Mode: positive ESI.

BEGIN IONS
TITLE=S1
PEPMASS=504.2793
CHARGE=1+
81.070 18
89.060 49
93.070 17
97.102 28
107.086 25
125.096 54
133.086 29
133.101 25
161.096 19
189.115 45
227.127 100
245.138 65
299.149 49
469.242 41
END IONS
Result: Tentative composition C24H42NO10+. This ion alone may not settle the call. (p = 0.66). RT 254 s.
Peak formulas, by exact mass: 81.070: C6H9+; 89.060: C4H9O2+; 93.070: C7H9+; 97.102: C7H13+; 107.086: C8H11+; 125.096: C8H13O+; 161.096: C11H13O+; 189.115: C12H15NO+•; 227.127: C12H19O4+; 245.138: C12H21O5+; 299.149: C15H23O6+; 469.242: C24H37O9+ loss of H2O + NH3

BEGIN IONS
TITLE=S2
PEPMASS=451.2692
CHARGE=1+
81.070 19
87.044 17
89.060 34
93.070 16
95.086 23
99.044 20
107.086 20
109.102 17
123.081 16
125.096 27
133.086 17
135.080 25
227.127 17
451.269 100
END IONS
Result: Tentative composition C25H39O7+. This scan alone may not settle the call. (p = 0.77). RT 257 s.
Peak formulas, by exact mass: 81.070: C6H9+; 87.044: C4H7O2+; 93.070: C7H9+; 95.086: C7H11+; 99.044: C5H7O2+; 107.086: C8H11+; 109.102: C8H13+; 123.081: C8H11O+; 125.096: C8H13O+; 135.080: C9H11O+; 451.269: C25H39O7+ precursor

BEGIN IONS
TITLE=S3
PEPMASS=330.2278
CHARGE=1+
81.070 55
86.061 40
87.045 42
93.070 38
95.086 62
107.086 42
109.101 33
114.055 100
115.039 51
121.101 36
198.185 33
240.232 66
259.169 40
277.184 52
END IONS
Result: Tentative composition C17H32NO5+. (p = 0.61). RT 257 s.
Peak formulas, by exact mass: 81.070: C6H9+; 86.061: C4H8NO+; 87.045: C4H7O2+; 93.070: C7H9+; 95.086: C7H11+; 107.086: C8H11+; 109.101: C8H13+; 114.055: C5H8NO2+; 115.039: C5H7O3+; 121.101: C9H13+; 198.185: C12H24NO+; 240.232: C15H30NO+ loss of C2H2O4; 259.169: C17H23O2+ loss of H9NO3

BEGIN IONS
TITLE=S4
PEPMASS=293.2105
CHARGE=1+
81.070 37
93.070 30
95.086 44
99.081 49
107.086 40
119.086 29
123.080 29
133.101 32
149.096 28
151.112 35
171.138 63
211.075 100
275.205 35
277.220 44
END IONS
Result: Composition C18H29O3+; not identified further. (p = 0.94). RT 257 s.
Peak formulas, by exact mass: 81.070: C6H9+; 93.070: C7H9+; 95.086: C7H11+; 99.081: C6H11O+; 107.086: C8H11+; 119.086: C9H11+; 123.080: C8H11O+; 149.096: C10H13O+; 151.112: C10H15O+; 171.138: C10H19O2+

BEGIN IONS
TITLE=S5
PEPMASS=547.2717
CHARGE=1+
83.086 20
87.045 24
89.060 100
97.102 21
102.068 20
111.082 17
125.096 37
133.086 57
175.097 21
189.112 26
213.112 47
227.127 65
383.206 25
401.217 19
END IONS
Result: Tentative composition C26H43O12+. This ion alone may not settle the call. (p = 0.55). RT 256 s.
Peak formulas, by exact mass: 83.086: C6H11+; 87.045: C4H7O2+; 89.060: C4H9O2+; 97.102: C7H13+; 125.096: C8H13O+; 175.097: C8H15O4+; 189.112: C9H17O4+; 213.112: C11H17O4+; 227.127: C12H19O4+; 383.206: C20H31O7+; 401.217: C20H33O8+

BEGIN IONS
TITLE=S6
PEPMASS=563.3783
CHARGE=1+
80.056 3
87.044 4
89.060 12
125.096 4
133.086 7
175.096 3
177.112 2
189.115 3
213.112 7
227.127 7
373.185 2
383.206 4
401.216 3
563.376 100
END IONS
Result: Low-mass fragments fit 125.096 C8H13O+, 89.060 C4H9O2+, 87.044 C4H7O2+. Possible markers: 89.060 (polyethylene glycol unit). RT 255 s.

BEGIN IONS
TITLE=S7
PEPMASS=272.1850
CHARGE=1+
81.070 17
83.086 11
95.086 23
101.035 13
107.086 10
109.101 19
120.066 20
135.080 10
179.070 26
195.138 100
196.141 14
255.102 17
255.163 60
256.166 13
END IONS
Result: Tentative composition C14H26NO4+. (p = 0.79). RT 257 s.
Peak formulas, by exact mass: 81.070: C6H9+; 83.086: C6H11+; 95.086: C7H11+; 107.086: C8H11+; 109.101: C8H13+; 135.080: C9H11O+; 195.138: C12H19O2+ loss of C2H7NO2

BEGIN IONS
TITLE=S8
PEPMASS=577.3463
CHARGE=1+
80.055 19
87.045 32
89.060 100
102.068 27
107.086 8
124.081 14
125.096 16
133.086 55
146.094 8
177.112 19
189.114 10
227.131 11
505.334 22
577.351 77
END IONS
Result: Low-mass fragments fit 107.086 C8H11+, 89.060 C4H9O2+, 87.045 C4H7O2+. Possible markers: 89.060 (polyethylene glycol unit). RT 256 s.

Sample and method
Listed for the study as a whole: Homo sapiens, environmental samples
Acquired on: Orbitrap (Q-Exactive)
Preparation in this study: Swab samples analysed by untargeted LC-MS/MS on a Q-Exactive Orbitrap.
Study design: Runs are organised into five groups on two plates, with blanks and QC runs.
Material: swab
Accession: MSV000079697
